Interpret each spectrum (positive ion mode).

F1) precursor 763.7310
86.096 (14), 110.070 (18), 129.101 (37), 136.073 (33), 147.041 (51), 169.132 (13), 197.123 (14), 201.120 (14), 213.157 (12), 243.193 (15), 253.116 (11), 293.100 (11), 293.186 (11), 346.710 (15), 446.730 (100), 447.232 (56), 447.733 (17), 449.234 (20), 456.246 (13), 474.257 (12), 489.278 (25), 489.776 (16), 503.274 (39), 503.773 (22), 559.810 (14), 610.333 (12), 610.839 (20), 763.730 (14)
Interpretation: Fragments with one fitting formula: 86.096 C5H12N+. RT 215 s.

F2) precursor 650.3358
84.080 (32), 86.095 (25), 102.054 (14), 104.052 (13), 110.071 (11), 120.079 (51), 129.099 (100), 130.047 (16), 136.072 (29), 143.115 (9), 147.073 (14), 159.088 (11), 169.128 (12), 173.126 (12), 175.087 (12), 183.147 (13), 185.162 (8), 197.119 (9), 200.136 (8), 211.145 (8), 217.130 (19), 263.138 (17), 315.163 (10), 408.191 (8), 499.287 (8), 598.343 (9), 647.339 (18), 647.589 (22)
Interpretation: Fragments with one fitting formula: 102.054 C4H8NO2+, 86.095 C5H12N+, 84.080 C5H10N+. Possible markers: 86.095 (leucine or isoleucine immonium), 84.080 (lysine or pipecolate immonium). RT 233 s.

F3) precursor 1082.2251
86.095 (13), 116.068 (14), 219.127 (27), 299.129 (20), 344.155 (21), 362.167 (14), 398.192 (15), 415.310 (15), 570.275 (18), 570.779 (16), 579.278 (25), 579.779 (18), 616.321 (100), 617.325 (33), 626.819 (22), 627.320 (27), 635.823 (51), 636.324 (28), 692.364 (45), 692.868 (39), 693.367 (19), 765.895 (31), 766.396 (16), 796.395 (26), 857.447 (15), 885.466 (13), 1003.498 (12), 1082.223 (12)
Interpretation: Fragments with one fitting formula: 116.068 C5H10NO2+, 86.095 C5H12N+. RT 248 s.

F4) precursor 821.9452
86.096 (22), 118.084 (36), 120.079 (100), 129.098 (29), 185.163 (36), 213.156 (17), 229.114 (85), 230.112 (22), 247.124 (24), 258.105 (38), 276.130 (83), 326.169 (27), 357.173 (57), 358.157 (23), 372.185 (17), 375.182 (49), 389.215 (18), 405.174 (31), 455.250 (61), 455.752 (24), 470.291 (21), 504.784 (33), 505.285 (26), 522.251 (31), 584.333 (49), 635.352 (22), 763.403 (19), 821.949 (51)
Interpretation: Fragments with one fitting formula: 86.096 C5H12N+. Possible markers: 86.096 (leucine or isoleucine immonium). RT 270 s.

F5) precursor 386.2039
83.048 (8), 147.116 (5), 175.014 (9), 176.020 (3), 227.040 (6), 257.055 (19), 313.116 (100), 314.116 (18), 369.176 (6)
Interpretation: Ranked ion formulas (unconfirmed): C21H28N3O4+ (score 0.30, explains 80%). RT 376 s.

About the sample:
Source: Solanum tuberosum
MS platform: maXis
Preparation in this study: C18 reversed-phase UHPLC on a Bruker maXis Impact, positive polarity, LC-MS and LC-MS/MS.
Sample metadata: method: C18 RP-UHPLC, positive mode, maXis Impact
Dataset: Food potato 2018
Tags: Food, potato
